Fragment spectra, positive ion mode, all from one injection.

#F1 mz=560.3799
103.039,100% C4H7O3+;87.044,59% C4H7O2+;131.071,28% C6H11O3+;121.065,28% C8H9O+;71.086,26% C5H11+;89.060,18% C4H9O2+;85.101,16% C6H13+;165.092,15% C10H13O2+;291.232,13% C19H31O2+;175.097,12% C8H15O4+;247.206,12% C17H27O+;135.081,12% C9H11O+;147.065,11% C6H11O4+;57.070,11% C4H9+
Which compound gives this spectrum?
[M+NH4]+ of C29H50O9; a weak lead is CCCCCCCCCc1ccc(OCCOCCOCCOCCOCCOCCOCC(=O)O)cc1 or something close to it. Estimated probability 0.52. tR 5.8 min.
Structure candidates for C29H50O9 [M+NH4]+, most likely first: CCCCCCCCCc1ccc(OCCOCCOCCOCCOCCOCCOCC(=O)O)cc1 (36%); CCC(C)CCC(CC)c1ccc(OCCOCCOCCOCCOCCOCCOCC(=O)O)cc1 (8%); other (56%)

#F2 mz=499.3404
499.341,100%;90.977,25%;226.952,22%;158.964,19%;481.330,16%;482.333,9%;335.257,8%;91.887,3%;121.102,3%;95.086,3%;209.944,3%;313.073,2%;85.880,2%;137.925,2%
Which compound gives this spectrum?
C29H48NaO5+; most likely C29H48O5 as [M+Na]+. No structure assigned. tR 5.9 min.

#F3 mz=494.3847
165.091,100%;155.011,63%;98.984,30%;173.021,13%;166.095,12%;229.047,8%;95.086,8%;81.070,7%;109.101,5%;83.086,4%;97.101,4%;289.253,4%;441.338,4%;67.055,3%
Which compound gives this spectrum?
C29H52NO5+; most likely C29H48O5 as [M+NH4]+. No structure assigned. Some main peaks are unassigned, so the spectrum may be mixed. tR 5.9 min.

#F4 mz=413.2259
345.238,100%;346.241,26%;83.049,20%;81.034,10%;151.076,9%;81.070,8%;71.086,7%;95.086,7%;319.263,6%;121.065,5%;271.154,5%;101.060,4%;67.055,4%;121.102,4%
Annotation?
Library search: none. Candidate ion formulas, none certain: C24H33N2O2S+ 0.57. If right, neutral C24H32N2O2S, [M+H]+. Assuming C24H33N2O2S+: fragment formulas: 151.076 C9H11O2+, 121.065 C8H9O+, 101.060 C5H9O2+, 95.086 C7H11+, 83.049 C5H7O+, 81.070 C6H9+, 81.034 C5H5O+, 71.086 C5H11+, 67.055 C5H7+. tR 5.9 min.

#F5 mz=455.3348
455.335,100% C24H48NaO6+ precursor;115.037,43% C3H8NaO3+;91.888,9%;81.070,7% C6H9+;95.086,6% C7H11+;156.964,5%;67.055,5% C5H7+;133.102,4% C10H13+;109.101,4% C8H13+;346.241,4%;69.070,4% C5H9+;119.086,4% C9H11+;165.091,3% C10H13O2+;147.117,3% C11H15+
Best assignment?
Tentative composition C24H48NaO6+. Estimated probability 0.53. tR 5.9 min.

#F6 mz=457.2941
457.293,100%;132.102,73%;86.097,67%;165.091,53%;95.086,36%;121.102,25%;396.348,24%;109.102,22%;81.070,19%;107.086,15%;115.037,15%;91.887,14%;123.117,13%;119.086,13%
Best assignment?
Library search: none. No formula scored well. Small ions: 132.102 C6H14NO2+, 123.117 C9H15+, 121.102 C9H13+, 119.086 C9H11+, 109.102 C8H13+, 107.086 C8H11+, 95.086 C7H11+, 86.097 C5H12N+, 81.070 C6H9+. Often a marker: 86.097 (leucine or isoleucine immonium); isomers are possible. tR 6.0 min.

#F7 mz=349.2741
349.274,100% C22H37O3+ precursor;123.081,27% C8H11O+;179.143,26% C12H19O+;293.211,20% C18H29O3+ loss of C4H8;62.061,10%;331.264,7% C22H35O2+ loss of H2O;81.070,7% C6H9+;95.086,6% C7H11+;121.102,6% C9H13+;294.215,5%;119.086,5% C9H11+;69.070,5% C5H9+;249.185,4% C16H25O2+;180.147,4%
What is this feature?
[M+H]+ of C22H36O3; a weak lead is 12,15-Epoxy-13,14-dimethyleicosa-10,12,14-trienoic acid, CCCCCc1oc(C=CCCCCCCCCC(=O)O)c(C)c1C or something close to it. Estimated probability 0.50. tR 6.0 min.
Structure candidates for C22H36O3 [M+H]+, most likely first: 12,15-Epoxy-13,14-dimethyleicosa-10,12,14-trienoic acid, CCCCCc1oc(C=CCCCCCCCCC(=O)O)c(C)c1C (41%); CCCCCC=CCC=CC=C(O)C1CC1CCCCCCC(=O)O (3%); other (56%)

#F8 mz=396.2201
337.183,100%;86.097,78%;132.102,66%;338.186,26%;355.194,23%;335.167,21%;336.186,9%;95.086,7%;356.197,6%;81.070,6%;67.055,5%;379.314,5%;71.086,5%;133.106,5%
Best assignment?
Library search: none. Candidate ion formulas, none certain: C21H34NO4S+ 0.20. Small ions: 132.102 C6H14NO2+, 95.086 C7H11+, 86.097 C5H12N+, 81.070 C6H9+. Often a marker: 86.097 (leucine or isoleucine immonium); isomers are possible. tR 6.0 min.

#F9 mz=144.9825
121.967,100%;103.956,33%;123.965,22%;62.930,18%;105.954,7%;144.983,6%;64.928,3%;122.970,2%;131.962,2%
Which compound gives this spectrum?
Reads as inorganic or metal-containing ion. Estimated probability 0.80. tR 6.0 min.

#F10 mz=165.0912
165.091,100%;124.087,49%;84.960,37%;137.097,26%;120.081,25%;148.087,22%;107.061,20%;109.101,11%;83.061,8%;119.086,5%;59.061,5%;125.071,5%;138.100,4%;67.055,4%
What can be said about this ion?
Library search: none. No formula scored well. Precursor loses CO to 137.097, CH2O2 to 119.086. Small ions: 148.087 C8H10N3+, 137.097 C9H13O+, 125.071 C6H9N2O+, 124.087 C6H10N3+, 120.081 C8H10N+, 119.086 C9H11+, 109.101 C8H13+, 107.061 C6H7N2+, 67.055 C5H7+, 59.061 C2H7N2+. Often a marker: 120.081 (phenylalanine immonium); isomers are possible. tR 6.0 min.

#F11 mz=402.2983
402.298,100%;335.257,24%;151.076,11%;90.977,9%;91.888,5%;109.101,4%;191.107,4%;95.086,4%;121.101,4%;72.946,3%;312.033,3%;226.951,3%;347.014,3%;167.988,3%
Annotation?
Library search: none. No formula scored well. Small ions: 121.101 C9H13+, 109.101 C8H13+, 95.086 C7H11+. tR 6.0 min.

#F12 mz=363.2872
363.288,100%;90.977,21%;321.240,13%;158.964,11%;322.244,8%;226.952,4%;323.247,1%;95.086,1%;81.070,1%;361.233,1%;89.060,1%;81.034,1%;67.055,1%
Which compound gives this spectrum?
C21H40NaO3+; most likely C21H40O3 as [M+Na]+. No structure assigned. tR 6.1 min.

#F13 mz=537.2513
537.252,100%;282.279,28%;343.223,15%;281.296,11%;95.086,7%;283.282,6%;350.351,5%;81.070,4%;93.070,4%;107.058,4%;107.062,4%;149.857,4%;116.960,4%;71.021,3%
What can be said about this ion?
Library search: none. No formula scored well. Small ions: 95.086 C7H11+, 93.070 C7H9+, 81.070 C6H9+. tR 6.1 min.

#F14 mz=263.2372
122.072,100%;263.237,63% C18H31O+ precursor;95.086,42% C7H11+;81.070,42% C6H9+;245.227,40% C18H29+ loss of H2O;109.102,24% C8H13+;67.055,24% C5H7+;59.061,22%;144.048,21%;133.102,18% C10H13+;107.086,17% C8H11+;123.117,16% C9H15+;57.070,16% C4H9+;121.102,14% C9H13+
Annotation?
Ion formula C18H31O+; adduct and structure open. Estimated probability 1.00. tR 6.1 min.

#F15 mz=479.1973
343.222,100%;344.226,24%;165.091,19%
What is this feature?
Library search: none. No formula scored well. tR 6.1 min.

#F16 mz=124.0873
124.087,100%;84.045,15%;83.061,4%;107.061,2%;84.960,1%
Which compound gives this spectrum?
Tentative composition C6H10N3+. tR 6.1 min.

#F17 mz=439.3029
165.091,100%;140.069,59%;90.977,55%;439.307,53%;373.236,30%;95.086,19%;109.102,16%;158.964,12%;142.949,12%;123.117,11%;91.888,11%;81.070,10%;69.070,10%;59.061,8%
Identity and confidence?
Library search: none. No formula scored well. Small ions: 123.117 C9H15+, 109.102 C8H13+, 95.086 C7H11+, 81.070 C6H9+, 69.070 C5H9+, 59.061 C2H7N2+. tR 6.1 min.

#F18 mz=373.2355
373.235,100% C21H34NaO4+ precursor;125.021,14% C4H6NaO3+;90.977,9%;81.070,5% C6H9+;113.060,5% C6H9O2+;312.290,4%;95.086,4% C7H11+;121.102,3% C9H13+;252.269,3%;295.263,3%;91.888,3%;133.102,3% C10H13+;109.101,3% C8H13+;271.204,2% C17H28NaO+
What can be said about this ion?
C21H34NaO4+; most likely C21H34O4 as [M+Na]+. No structure assigned. Estimated probability 0.85. tR 6.1 min.

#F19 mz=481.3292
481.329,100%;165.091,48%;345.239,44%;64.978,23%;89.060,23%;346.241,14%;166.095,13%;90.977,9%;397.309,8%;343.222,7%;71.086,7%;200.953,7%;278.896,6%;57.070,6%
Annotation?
Tentative composition C29H46NaO4+. tR 6.1 min.

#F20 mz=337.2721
337.272,100% C19H38NaO3+ precursor;268.300,23%;64.978,11%;296.151,7%;113.060,7% C6H9O2+;135.117,5% C10H15+;81.070,4% C6H9+;121.101,4% C9H13+;254.284,4%;67.055,4% C5H7+;269.303,4%;95.086,4% C7H11+;85.029,4% C4H5O2+;95.049,3% C6H7O+
What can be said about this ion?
Tentative composition C19H38NaO3+. Estimated probability 0.74. tR 6.1 min.

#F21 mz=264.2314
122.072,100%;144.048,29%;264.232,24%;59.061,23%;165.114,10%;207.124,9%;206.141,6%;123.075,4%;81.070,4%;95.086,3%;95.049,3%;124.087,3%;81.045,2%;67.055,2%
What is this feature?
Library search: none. No formula scored well. Small ions: 59.061 C2H7N2+. tR 6.1 min.

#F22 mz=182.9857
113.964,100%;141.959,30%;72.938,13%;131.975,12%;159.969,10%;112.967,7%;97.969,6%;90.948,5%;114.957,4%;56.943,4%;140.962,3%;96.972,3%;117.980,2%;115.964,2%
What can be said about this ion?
Reads as inorganic or metal-containing ion. Estimated probability 0.80. tR 6.1 min.

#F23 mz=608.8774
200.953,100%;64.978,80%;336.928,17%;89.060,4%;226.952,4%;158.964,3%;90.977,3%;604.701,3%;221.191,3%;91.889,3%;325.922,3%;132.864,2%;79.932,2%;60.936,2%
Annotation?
Reads as inorganic or metal-containing ion. Estimated probability 0.80. tR 6.1 min.

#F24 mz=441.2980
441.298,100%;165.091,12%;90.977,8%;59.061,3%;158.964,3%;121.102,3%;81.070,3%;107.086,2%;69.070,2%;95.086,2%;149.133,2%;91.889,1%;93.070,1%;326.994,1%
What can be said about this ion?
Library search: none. No formula scored well. Small ions: 149.133 C11H17+, 121.102 C9H13+, 107.086 C8H11+, 95.086 C7H11+, 93.070 C7H9+, 81.070 C6H9+, 69.070 C5H9+, 59.061 C2H7N2+. tR 6.1 min.

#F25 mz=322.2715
322.272,100% C18H37NNaO2+ precursor;81.070,41% C6H9+;95.086,35% C7H11+;67.055,35% C5H7+;69.070,25% C5H9+;93.070,24% C7H9+;87.044,22% C4H7O2+;109.101,18% C8H13+;121.102,17% C9H13+;107.086,17% C8H11+;55.055,15% C4H7+;113.060,15% C6H9O2+;79.055,15% C6H7+;135.117,13% C10H15+
What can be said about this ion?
[M+Na]+ of C18H37NO2; probably Palmitoylethanolamide, CCCCCCCCCCCCCCCC(=O)NCCO or a near isomer. Another ion of the same compound would help confirm this. Estimated probability 0.80. tR 6.1 min.

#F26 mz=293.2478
90.977,100%;81.070,78% C6H9+;95.086,71% C7H11+;67.055,49% C5H7+;158.964,43%;109.102,34% C8H13+;123.117,20% C9H15+;293.248,11% C19H33O2+ precursor;137.133,11% C10H17+;135.117,11% C10H15+;121.102,9% C9H13+;93.070,9% C7H9+;226.952,8%;69.070,8% C5H9+
Annotation?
Ion formula C19H33O2+; adduct and structure open. Estimated probability 1.00. tR 6.2 min.

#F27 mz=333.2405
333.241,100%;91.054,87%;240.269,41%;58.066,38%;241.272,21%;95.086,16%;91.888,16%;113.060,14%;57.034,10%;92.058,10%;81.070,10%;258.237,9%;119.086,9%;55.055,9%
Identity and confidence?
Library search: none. No formula scored well. Small ions: 119.086 C9H11+, 113.060 C6H9O2+, 95.086 C7H11+, 91.054 C7H7+, 81.070 C6H9+, 58.066 C3H8N+, 57.034 C3H5O+, 55.055 C4H7+. Often a marker: 91.054 (benzyl or tropylium); isomers are possible. tR 6.2 min.

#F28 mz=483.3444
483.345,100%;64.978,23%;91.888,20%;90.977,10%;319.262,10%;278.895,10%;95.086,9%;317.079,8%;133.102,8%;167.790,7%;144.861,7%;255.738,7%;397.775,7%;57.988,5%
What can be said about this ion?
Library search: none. No formula scored well. Small ions: 133.102 C10H13+, 95.086 C7H11+. tR 6.2 min.

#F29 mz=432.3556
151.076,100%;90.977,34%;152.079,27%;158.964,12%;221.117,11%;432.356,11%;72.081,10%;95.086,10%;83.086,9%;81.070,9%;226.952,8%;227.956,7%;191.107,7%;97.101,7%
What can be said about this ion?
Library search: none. No formula scored well. Small ions: 97.101 C7H13+, 95.086 C7H11+, 83.086 C6H11+, 81.070 C6H9+, 72.081 C4H10N+. tR 6.2 min.

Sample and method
Instrument: maXis II
Run type: standard
Study: Foodomics - Workshop Dataset
